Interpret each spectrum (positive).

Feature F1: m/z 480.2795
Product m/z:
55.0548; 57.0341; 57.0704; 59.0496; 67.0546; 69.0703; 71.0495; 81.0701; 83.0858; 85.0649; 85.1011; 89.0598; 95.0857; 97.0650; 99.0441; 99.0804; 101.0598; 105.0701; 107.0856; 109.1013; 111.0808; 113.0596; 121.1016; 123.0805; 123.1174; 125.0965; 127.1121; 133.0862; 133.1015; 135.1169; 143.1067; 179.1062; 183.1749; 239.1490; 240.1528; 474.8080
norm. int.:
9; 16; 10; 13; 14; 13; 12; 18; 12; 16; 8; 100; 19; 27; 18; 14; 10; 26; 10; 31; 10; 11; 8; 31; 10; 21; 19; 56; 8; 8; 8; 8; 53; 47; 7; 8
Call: Tentative formulas, best first: C22H42NO10+ 0.48. Low-mass fragments fit 135.1169 C10H15+, 133.1015 C10H13+, 133.0862 C6H13O3+, 127.1121 C8H15O+, 125.0965 C8H13O+, 123.1174 C9H15+, 121.1016 C9H13+, 111.0808 C7H11O+, 109.1013 C8H13+, 107.0856 C8H11+, 105.0701 C8H9+, 97.0650 C6H9O+, 95.0857 C7H11+, 89.0598 C4H9O2+, 85.1011 C6H13+, 85.0649 C5H9O+, 83.0858 C6H11+, 81.0701 C6H9+, 71.0495 C4H7O+, 69.0703 C5H9+, 67.0546 C5H7+, 59.0496 C3H7O+, 57.0704 C4H9+, 57.0341 C3H5O+, 55.0548 C4H7+. It comes off at 4.8 min.

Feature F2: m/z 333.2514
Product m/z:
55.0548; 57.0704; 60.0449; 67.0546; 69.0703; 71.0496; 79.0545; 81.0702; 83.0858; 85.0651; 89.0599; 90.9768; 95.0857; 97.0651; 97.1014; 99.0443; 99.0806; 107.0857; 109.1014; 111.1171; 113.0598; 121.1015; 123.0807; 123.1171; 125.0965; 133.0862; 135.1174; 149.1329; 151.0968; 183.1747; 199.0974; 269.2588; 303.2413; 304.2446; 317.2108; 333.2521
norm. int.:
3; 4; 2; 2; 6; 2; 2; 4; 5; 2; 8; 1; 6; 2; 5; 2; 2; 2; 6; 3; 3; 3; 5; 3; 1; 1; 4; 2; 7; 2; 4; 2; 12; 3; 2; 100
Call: Best ion formula, uncertain: C18H34N2NaO2+. This ion alone may not settle the call. It comes off at 4.9 min.
Fragment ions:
  55.0548 = C4H7+
  57.0704 = C4H9+
  60.0449 = C2H6NO+
  67.0546 = C5H7+
  69.0703 = C5H9+
  71.0496 = C4H7O+
  79.0545 = C6H7+
  81.0702 = C6H9+
  83.0858 = C6H11+
  85.0651 = C5H9O+
  95.0857 = C7H11+
  97.0651 = C6H9O+
  97.1014 = C7H13+
  99.0443 = C5H7O2+
  99.0806 = C6H11O+
  107.0857 = C8H11+
  109.1014 = C8H13+
  111.1171 = C8H15+
  113.0598 = C6H9O2+
  121.1015 = C9H13+
  123.0807 = C8H11O+
  123.1171 = C9H15+
  125.0965 = C8H13O+
  135.1174 = C10H15+
  149.1329 = C11H17+
  183.1747 = C12H23O+
  269.2588 = C16H33N2O+
  303.2413 = C17H32N2NaO+
  333.2521 = C18H34N2NaO2+ (precursor)

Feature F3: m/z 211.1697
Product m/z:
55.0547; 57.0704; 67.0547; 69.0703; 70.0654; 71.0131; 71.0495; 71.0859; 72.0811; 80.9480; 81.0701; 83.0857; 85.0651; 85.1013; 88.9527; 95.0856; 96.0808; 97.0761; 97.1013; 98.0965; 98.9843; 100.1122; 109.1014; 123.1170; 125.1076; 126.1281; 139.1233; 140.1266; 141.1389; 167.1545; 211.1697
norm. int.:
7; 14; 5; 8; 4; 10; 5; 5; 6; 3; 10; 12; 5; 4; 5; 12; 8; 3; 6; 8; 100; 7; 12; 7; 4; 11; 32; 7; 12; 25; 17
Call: Ion formula C13H23O2+; adduct and structure open. A better scan would help confirm this. Some main peaks are unassigned, so the spectrum may be mixed. It comes off at 5.3 min.

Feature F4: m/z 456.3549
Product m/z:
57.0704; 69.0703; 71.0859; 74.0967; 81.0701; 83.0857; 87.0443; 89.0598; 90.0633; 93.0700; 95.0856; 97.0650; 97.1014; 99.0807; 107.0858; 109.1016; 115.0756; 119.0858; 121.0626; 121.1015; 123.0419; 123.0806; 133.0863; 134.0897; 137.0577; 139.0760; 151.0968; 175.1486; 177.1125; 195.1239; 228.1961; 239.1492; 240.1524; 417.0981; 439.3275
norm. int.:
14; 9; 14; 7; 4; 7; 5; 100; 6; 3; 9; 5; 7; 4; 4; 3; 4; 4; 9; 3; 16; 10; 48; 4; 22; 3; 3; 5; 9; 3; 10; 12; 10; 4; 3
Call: Ion C22H50NO8+, likely [M+NH4]+ of C22H46O8; structure open. A better scan would help confirm this. It comes off at 4.8 min.
Fragment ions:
  57.0704 = C4H9+
  69.0703 = C5H9+
  71.0859 = C5H11+
  81.0701 = C6H9+
  83.0857 = C6H11+
  87.0443 = C4H7O2+
  89.0598 = C4H9O2+
  95.0856 = C7H11+
  97.0650 = C6H9O+
  97.1014 = C7H13+
  107.0858 = C8H11+
  123.0806 = C8H11O+
  133.0863 = C6H13O3+
  175.1486 = C13H19+
  177.1125 = C8H17O4+
  228.1961 = C13H26NO2+
  239.1492 = C10H23O6+
Structure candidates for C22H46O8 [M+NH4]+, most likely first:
  CCCCCCCCOCCOCCOCCOCCOCCOCCOCCO 30%
  CCCCC(CC)COCCOCCOCCOCCOCCOCCOCCO 6%
  not listed 64%

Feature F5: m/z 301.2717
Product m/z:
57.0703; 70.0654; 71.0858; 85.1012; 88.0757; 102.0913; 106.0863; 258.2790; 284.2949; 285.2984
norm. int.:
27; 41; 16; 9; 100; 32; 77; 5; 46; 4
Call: Low-mass fragments fit 88.0757 C4H10NO+, 85.1012 C6H13+, 71.0858 C5H11+, 70.0654 C4H8N+, 57.0703 C4H9+. It comes off at 4.7 min.

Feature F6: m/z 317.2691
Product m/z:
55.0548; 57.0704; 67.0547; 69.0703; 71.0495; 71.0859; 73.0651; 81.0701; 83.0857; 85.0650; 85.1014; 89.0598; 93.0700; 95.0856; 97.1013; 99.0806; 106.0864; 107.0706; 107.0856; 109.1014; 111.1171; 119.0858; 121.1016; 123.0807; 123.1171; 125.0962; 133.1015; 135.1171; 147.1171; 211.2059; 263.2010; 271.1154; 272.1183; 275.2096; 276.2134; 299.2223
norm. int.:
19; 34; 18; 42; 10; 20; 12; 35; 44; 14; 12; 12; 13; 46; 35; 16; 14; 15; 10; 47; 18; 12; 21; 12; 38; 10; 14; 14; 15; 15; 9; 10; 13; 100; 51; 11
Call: Ion C18H37O4+, likely [M+H]+ of C18H36O4; structure open. It comes off at 5.1 min.
Fragment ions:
  55.0548 = C4H7+
  57.0704 = C4H9+
  67.0547 = C5H7+
  69.0703 = C5H9+
  71.0495 = C4H7O+
  71.0859 = C5H11+
  73.0651 = C4H9O+
  81.0701 = C6H9+
  83.0857 = C6H11+
  85.0650 = C5H9O+
  85.1014 = C6H13+
  93.0700 = C7H9+
  95.0856 = C7H11+
  97.1013 = C7H13+
  99.0806 = C6H11O+
  107.0706 = C4H11O3+
  107.0856 = C8H11+
  109.1014 = C8H13+
  111.1171 = C8H15+
  119.0858 = C9H11+
  121.1016 = C9H13+
  123.0807 = C8H11O+
  123.1171 = C9H15+
  125.0962 = C8H13O+
  133.1015 = C10H13+
  135.1171 = C10H15+
  147.1171 = C11H15+
  211.2059 = C14H27O+

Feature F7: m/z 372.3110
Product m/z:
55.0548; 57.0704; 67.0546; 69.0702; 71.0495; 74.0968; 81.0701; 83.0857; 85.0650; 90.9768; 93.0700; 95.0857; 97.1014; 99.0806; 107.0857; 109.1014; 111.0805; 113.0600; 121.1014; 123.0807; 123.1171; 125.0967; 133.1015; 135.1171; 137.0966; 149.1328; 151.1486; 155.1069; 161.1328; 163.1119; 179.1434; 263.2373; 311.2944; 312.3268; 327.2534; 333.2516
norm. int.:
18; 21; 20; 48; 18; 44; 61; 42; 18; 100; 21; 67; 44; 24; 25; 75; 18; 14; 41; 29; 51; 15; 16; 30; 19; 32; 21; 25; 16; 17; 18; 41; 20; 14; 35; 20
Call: Ion formula C21H42NO4+; adduct and structure open. It comes off at 5.3 min.
Fragment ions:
  55.0548 = C4H7+
  57.0704 = C4H9+
  67.0546 = C5H7+
  69.0702 = C5H9+
  71.0495 = C4H7O+
  81.0701 = C6H9+
  83.0857 = C6H11+
  85.0650 = C5H9O+
  93.0700 = C7H9+
  95.0857 = C7H11+
  97.1014 = C7H13+
  99.0806 = C6H11O+
  107.0857 = C8H11+
  109.1014 = C8H13+
  111.0805 = C7H11O+
  113.0600 = C6H9O2+
  121.1014 = C9H13+
  123.0807 = C8H11O+
  123.1171 = C9H15+
  125.0967 = C8H13O+
  133.1015 = C10H13+
  135.1171 = C10H15+
  137.0966 = C9H13O+
  149.1328 = C11H17+
  151.1486 = C11H19+
  155.1069 = C9H15O2+
  161.1328 = C12H17+
  163.1119 = C11H15O+
  179.1434 = C12H19O+
  263.2373 = C18H31O+
  311.2944 = C20H39O2+
  327.2534 = C19H35O4+

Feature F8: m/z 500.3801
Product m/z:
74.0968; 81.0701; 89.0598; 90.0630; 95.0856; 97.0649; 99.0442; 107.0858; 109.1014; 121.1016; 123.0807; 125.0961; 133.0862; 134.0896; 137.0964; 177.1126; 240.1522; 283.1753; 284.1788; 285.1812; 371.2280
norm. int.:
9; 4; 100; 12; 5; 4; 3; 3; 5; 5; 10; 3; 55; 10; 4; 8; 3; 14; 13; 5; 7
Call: Ion C24H54NO9+, likely [M+NH4]+ of C24H50O9; structure open. Class: Organooxygen compounds. A better scan would help confirm this. It comes off at 4.7 min.
Fragment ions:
  81.0701 = C6H9+
  89.0598 = C4H9O2+
  95.0856 = C7H11+
  97.0649 = C6H9O+
  109.1014 = C8H13+
  121.1016 = C9H13+
  123.0807 = C8H11O+
  133.0862 = C6H13O3+
  177.1126 = C8H17O4+
  283.1753 = C12H27O7+
  371.2280 = C16H35O9+
Structure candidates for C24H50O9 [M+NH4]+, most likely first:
  CCCCCCCCOCCOCCOCCOCCOCCOCCOCCOCCO 30%
  CCCCC(CC)COCCOCCOCCOCCOCCOCCOCCOCCO 3%
  not listed 67%

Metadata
Acquired on: Q Exactive
Run type: blank
Dataset: U19 T1000 Serum Untargeted Metabolomics
